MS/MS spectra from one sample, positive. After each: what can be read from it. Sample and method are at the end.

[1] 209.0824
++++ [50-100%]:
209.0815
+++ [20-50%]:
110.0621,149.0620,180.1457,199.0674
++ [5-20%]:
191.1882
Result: Best ion formula, uncertain: C11H13O4+. A better scan would help confirm this. tR 2.4 min.

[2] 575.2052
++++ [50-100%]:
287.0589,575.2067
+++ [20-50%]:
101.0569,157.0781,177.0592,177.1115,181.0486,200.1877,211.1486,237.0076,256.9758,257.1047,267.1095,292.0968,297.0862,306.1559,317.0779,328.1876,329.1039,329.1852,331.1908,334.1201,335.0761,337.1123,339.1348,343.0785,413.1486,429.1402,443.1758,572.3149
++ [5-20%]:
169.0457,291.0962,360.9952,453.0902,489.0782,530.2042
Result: Best ion formula, uncertain: C27H36NaO12+. A better scan would help confirm this. tR 2.9 min.
Peak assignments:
  m/z 575.2067 C27H36NaO12+ precursor
  m/z 429.1402 C19H25O11+
  m/z 339.1348 C24H19O2+
  m/z 335.0761 C16H15O8+
  m/z 331.1908 C20H27O4+
  m/z 329.1852 C22H26NaO+
  m/z 329.1039 C18H17O6+
  m/z 287.0589 C8H15O11+
  m/z 237.0076 C3H9O12+
  m/z 211.1486 C16H19+
  m/z 181.0486 C9H9O4+
  m/z 177.1115 C8H17O4+
  m/z 169.0457 C6H10NaO4+

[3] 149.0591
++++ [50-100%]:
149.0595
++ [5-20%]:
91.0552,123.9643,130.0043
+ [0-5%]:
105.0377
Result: Best ion formula, uncertain: C9H9O2+. May be an in-source fragment. tR 3.3 min.

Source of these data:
Sample origin: Homo sapiens
MS platform: maXis
Preparation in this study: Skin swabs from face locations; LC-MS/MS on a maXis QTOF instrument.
Sample: material: facial skin swab; time: end of washout, week 4; treatment: no cleanser (washout, water only)
Dataset: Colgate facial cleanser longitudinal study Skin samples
